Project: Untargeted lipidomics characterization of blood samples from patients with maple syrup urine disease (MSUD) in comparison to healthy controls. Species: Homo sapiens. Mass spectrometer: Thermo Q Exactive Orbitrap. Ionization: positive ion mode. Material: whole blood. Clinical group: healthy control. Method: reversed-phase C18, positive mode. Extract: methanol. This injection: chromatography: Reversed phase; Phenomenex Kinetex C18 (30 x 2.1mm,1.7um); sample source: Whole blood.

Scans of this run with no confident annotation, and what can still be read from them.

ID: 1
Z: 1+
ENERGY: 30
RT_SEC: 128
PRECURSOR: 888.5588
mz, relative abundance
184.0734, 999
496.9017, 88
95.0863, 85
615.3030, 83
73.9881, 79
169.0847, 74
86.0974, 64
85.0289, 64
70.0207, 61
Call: Low-mass fragments fit 95.0863 C7H11+, 86.0974 C5H12N+, 85.0289 C4H5O2+. No confident formula. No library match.

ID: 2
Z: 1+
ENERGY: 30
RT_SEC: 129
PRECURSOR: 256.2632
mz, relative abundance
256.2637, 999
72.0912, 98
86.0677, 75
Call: Ion formula C16H34NO+; adduct and structure open. This scan alone may not settle the call.

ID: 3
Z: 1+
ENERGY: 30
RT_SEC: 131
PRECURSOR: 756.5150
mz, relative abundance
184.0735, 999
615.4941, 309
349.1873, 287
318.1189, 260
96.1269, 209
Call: Tentative composition C41H75NO9P+. This scan alone may not settle the call.
Peak formulas, by exact mass: 615.4941: C39H68O3P+ | 184.0735: C5H15NO4P+

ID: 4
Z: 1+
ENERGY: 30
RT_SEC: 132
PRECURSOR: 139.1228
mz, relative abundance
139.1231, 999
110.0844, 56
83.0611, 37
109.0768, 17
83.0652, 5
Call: Ion C8H15N2+, likely [M+H]+ of C8H14N2; structure open.
Peak formulas, by exact mass: 139.1231: precursor | 109.0768: C6H9N2+ loss of C2H6 | 83.0611: C4H7N2+ loss of C4H8

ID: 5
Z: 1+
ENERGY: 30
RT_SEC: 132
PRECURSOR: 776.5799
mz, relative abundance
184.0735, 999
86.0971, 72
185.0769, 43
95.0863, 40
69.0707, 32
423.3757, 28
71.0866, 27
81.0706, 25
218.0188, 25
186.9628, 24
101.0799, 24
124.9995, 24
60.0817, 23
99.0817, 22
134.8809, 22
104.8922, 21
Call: Likely the lipid PC 34:1;O (C42H82NO9P, [M+H]+). The spectrum may be mixed.
Peak formulas, by exact mass: 184.0735: C5H15NO4P+ | 95.0863: C7H11+ | 86.0971: C5H12N+

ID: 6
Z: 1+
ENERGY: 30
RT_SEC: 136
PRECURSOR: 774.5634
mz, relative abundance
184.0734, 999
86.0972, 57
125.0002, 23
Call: Ion C42H81NO9P+, likely [M+H]+ of C42H80NO9P; structure open. Class: Glycerophospholipids.
Peak formulas, by exact mass: 184.0734: C5H15NO4P+ | 86.0972: C5H12N+

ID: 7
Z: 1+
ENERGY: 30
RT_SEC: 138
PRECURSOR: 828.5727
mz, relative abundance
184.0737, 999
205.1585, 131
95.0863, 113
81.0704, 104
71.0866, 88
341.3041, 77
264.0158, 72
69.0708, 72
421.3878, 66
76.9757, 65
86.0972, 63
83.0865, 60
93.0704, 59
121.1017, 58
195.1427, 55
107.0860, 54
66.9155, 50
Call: Low-mass fragments fit 121.1017 C9H13+, 107.0860 C8H11+, 95.0863 C7H11+, 93.0704 C7H9+, 86.0972 C5H12N+, 83.0865 C6H11+, 81.0704 C6H9+, 71.0866 C5H11+, 69.0708 C5H9+. No confident formula. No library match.

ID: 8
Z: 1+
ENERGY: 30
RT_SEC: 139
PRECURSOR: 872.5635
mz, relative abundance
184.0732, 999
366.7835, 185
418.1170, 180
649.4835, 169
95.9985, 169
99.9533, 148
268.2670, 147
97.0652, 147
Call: Ion C46H83NO12P+, likely [M+H]+ of C46H82NO12P; structure open. This scan alone may not settle the call.
Peak formulas, by exact mass: 649.4835: C35H70O8P+ | 418.1170: C20H20NO9+ | 184.0732: C9H12O4+• | 97.0652: C6H9O+

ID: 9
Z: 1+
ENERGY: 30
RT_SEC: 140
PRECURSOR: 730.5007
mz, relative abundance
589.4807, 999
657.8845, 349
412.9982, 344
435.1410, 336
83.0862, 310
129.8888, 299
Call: Tentative composition C39H73NO9P+. This scan alone may not settle the call. Some main peaks are unassigned, so the spectrum may be mixed.

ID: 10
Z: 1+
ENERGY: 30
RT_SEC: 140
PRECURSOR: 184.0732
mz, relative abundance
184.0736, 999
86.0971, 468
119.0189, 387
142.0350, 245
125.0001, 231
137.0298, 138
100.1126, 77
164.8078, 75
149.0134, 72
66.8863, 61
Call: Ion formula C5H15NO4P+; adduct and structure open. May be an in-source fragment. The spectrum may be mixed.

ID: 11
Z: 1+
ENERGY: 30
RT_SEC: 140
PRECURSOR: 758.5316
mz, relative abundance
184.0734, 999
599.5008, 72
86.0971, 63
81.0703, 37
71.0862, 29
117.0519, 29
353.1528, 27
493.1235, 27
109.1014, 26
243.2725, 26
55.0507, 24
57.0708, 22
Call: A weak lead: PE 36:3;O, C41H76NO9P, [M+H]+.
Peak formulas, by exact mass: 184.0734: C5H15NO4P+ | 86.0971: C5H12N+

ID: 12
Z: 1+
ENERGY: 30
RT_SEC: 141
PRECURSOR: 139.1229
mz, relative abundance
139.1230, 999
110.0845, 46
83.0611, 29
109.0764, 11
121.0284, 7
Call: Ion C8H15N2+, likely [M+H]+ of C8H14N2; structure open.
Peak formulas, by exact mass: 139.1230: precursor | 109.0764: C6H9N2+ loss of C2H6 | 83.0611: C4H7N2+ loss of C4H8

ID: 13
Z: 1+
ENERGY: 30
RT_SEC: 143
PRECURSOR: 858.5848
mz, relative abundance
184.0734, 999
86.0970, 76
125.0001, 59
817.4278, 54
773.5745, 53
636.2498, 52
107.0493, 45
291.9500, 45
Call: Ion C46H85NO11P+, likely [M+H]+ of C46H84NO11P; structure open. Class: Glycerophospholipids.
Possible structures for C46H84NO11P [M+H]+ (probability): CCC=CCC(C=CC1C2CC(OO2)C1CC=CCCCC(=O)OC(COCCCCCCCCCCCCCCCCCC)COP(=O)([O-])OCC[N+](C)(C)C)OO, p=0.05 | CCCCCCCCCCCCCCCCCC(=O)OCC(COP(=O)([O-])OCC[N+](C)(C)C)OC(=O)CCCC=CCC1C(O)CC(=O)C1C=CC(O)CCCCC, p=0.04 | something else, p=0.91
Peak formulas, by exact mass: 773.5745: C43H82O9P+ loss of C3H3NO2 | 184.0734: C5H15NO4P+ | 125.0001: C2H6O4P+ | 107.0493: C7H7O+ | 86.0970: C5H12N+

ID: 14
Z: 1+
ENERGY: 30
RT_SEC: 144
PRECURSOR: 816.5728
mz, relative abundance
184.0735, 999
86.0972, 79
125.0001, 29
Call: Tentative composition C44H83NO10P+. Class: Glycerophospholipids.
Peak formulas, by exact mass: 184.0735: C5H15NO4P+ | 86.0972: C5H12N+

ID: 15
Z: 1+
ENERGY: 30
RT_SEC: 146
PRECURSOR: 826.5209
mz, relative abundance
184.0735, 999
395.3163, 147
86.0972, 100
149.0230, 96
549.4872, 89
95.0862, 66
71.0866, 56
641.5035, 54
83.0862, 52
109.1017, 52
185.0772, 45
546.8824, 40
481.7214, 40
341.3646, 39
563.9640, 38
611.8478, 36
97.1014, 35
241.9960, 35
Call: Low-mass fragments fit 109.1017 C8H13+, 95.0862 C7H11+, 86.0972 C5H12N+, 83.0862 C6H11+, 71.0866 C5H11+. No confident formula. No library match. The spectrum may be mixed.

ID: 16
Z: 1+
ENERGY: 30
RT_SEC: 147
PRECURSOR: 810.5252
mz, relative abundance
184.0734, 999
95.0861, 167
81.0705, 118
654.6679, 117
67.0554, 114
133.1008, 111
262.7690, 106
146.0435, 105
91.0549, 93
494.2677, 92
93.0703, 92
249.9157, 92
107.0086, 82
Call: Likely the lipid PS 38:5 (C44H76NO10P, [M+H]+). The spectrum may be mixed.
Peak formulas, by exact mass: 494.2677: C26H41NO6P+ | 184.0734: C5H15NO4P+ | 95.0861: C7H11+ | 93.0703: C7H9+ | 91.0549: C7H7+ | 81.0705: C6H9+ | 67.0554: C5H7+

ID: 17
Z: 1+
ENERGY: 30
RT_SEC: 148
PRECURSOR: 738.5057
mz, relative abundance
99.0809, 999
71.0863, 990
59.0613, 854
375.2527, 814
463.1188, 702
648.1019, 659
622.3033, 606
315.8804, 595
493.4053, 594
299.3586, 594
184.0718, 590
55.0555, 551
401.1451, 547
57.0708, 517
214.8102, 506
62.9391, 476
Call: Tentative composition C41H73NO8P+.

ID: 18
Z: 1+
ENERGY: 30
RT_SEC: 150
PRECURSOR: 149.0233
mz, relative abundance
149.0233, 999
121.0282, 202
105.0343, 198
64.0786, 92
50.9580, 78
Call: Ion formula C8H5O3+; adduct and structure open. This scan alone may not settle the call.
Peak formulas, by exact mass: 149.0233: precursor | 121.0282: C7H5O2+ loss of CO | 105.0343: C7H5O+ loss of CO2

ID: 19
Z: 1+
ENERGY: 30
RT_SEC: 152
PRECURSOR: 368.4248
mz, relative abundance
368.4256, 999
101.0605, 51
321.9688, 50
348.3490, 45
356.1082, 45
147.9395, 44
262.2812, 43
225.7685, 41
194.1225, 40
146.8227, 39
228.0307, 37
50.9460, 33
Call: Tentative composition C25H54N+.

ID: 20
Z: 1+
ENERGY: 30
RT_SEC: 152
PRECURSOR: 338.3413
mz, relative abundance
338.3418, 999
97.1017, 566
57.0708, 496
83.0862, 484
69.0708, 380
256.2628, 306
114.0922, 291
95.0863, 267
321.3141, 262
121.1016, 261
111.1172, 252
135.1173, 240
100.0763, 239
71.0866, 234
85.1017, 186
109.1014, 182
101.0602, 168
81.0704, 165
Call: A weak lead: FA 22:1 amide, C22H43NO, [M+H]+.
Peak formulas, by exact mass: 338.3418: precursor | 135.1173: C10H15+ | 121.1016: C9H13+ | 114.0922: C6H12NO+ | 111.1172: C8H15+ | 109.1014: C8H13+ | 100.0763: C5H10NO+ | 97.1017: C7H13+ | 95.0863: C7H11+ | 85.1017: C6H13+ | 83.0862: C6H11+ | 81.0704: C6H9+ | 71.0866: C5H11+ | 69.0708: C5H9+ | 57.0708: C4H9+

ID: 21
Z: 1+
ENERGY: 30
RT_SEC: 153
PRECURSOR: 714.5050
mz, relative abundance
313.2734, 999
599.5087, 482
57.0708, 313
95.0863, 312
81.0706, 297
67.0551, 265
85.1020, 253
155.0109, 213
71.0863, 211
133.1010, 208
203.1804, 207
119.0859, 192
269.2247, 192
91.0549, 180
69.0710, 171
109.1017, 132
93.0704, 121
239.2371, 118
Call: Tentative composition C39H73NO8P+. Class: Glycerophospholipids.
Peak formulas, by exact mass: 239.2371: C16H31O+ | 203.1804: C15H23+ | 155.0109: C3H8O5P+ | 133.1010: C10H13+ | 119.0859: C9H11+ | 109.1017: C8H13+ | 95.0863: C7H11+ | 93.0704: C7H9+ | 91.0549: C7H7+ | 85.1020: C6H13+ | 81.0706: C6H9+ | 71.0863: C5H11+ | 69.0710: C5H9+ | 67.0551: C5H7+ | 57.0708: C4H9+

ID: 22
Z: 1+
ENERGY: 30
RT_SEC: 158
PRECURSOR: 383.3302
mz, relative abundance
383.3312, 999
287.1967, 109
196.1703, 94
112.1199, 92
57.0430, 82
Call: Ion formula C27H43O+; adduct and structure open. This scan alone may not settle the call.

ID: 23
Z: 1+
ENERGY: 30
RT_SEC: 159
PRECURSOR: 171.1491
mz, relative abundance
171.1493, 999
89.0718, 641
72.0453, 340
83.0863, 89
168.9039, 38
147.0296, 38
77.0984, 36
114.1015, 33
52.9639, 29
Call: Ion C9H19N2O+, likely [M+H]+ of C9H18N2O; structure open.
Possible structures for C9H18N2O [M+H]+ (probability): 3-Cyclohexyl-1,1-dimethylurea, CN(C)C(=O)NC1CCCCC1, p=0.28 | something else, p=0.72
Peak formulas, by exact mass: 171.1493: precursor | 89.0718: C3H9N2O+ loss of C6H10 | 83.0863: C6H11+ loss of C3H8N2O | 72.0453: C3H6NO+ loss of C6H13N

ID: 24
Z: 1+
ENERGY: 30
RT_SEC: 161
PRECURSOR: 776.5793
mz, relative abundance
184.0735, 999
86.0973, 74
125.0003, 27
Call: Ion C42H83NO9P+, likely [M+H]+ of C42H82NO9P; structure open. Class: Glycerophospholipids.
Peak formulas, by exact mass: 184.0735: C5H15NO4P+ | 86.0973: C5H12N+

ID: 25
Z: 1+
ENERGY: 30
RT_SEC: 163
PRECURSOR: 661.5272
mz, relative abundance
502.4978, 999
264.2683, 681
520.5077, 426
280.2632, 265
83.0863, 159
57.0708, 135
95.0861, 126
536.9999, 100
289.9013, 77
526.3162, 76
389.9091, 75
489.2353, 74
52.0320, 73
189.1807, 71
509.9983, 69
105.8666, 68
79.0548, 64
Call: Ion formula C36H74N2O6P+; adduct and structure open. This scan alone may not settle the call.
